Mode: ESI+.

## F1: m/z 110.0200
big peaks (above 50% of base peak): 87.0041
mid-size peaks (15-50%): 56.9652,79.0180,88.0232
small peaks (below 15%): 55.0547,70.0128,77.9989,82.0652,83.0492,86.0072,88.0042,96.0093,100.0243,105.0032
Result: Reads as magnesium adduct ion (MgC2H4N3O+). A better scan would help confirm this. Estimated probability 0.89. Retention 100 s.

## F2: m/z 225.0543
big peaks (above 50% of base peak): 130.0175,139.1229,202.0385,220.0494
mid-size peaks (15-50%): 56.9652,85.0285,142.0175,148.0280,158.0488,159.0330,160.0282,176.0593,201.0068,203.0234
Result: Reads as calcium adduct ion (CaC8H13N2O3+). Estimated probability 0.59. Retention 101 s.

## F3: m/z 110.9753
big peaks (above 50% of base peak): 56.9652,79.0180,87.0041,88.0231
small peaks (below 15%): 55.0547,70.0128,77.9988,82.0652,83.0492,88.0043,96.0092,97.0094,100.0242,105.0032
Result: No confident match or formula. Retention 101 s.

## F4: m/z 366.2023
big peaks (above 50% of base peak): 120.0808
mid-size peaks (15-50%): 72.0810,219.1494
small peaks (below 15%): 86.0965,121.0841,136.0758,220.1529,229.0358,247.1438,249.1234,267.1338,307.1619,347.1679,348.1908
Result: Ion C18H28N3O5+, likely [M+H]+ of C18H27N3O5; structure open. Class: Polypeptides. Estimated probability 0.99. Retention 101 s.
Chance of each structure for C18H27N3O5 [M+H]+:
Val-Phe-Thr, CC(C)C(N)C(=O)NC(Cc1ccccc1)C(=O)NC(C(=O)O)C(C)O, p=0.30
Phe-Val-Thr, CC(C)C(NC(=O)C(N)Cc1ccccc1)C(=O)NC(C(=O)O)C(C)O, p=0.03
something else, p=0.67
Annotated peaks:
72.0810 = C4H10N+
86.0965 = C5H12N+
120.0808 = C8H10N+
219.1494 = C13H19N2O+
247.1438 = C14H19N2O2+
249.1234 = C13H17N2O3+
267.1338 = C13H19N2O4+

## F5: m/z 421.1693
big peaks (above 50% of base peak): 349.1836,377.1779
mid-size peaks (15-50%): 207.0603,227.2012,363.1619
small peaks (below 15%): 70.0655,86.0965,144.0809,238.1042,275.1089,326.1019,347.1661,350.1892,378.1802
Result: Low-mass fragments fit 144.0809 C10H10N+, 86.0965 C5H12N+, 70.0655 C4H8N+. Retention 102 s.

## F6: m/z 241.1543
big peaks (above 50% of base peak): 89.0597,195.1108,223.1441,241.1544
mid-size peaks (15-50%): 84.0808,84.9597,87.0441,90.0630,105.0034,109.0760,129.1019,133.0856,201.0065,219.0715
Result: Ion C12H21N2O3+, likely [M+H]+ of C12H20N2O3; structure open. Retention 103 s.

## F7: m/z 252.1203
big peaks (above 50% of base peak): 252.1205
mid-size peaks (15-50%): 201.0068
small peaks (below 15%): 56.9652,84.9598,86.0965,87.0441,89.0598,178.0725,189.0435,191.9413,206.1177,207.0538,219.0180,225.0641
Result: Ion formula C11H19NNaO4+; adduct and structure open. Another ion of the same compound would help confirm this. Retention 99 s.

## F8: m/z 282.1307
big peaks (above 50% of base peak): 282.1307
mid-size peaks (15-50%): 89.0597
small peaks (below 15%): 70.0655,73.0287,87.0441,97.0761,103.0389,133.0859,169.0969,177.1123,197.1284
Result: Ion C12H21NNaO5+, likely [M+Na]+ of C12H21NO5; structure open. Another ion of the same compound would help confirm this. Estimated probability 0.83. Retention 99 s.
Annotated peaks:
73.0287 = C3H5O2+
87.0441 = C4H7O2+
89.0597 = C4H9O2+
103.0389 = C4H7O3+
177.1123 = C8H17O4+
282.1307 = C12H21NNaO5+ precursor

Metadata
Source: Homo sapiens
Instrument: Q Exactive
Study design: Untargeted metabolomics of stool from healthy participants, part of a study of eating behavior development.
Extract: ethanol-water (9:1)
Clinical group: healthy
Method: C18 RP-UHPLC, Q Exactive, positive mode
Material: stool
Study: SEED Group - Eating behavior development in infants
Tags: Metabolomics
MassIVE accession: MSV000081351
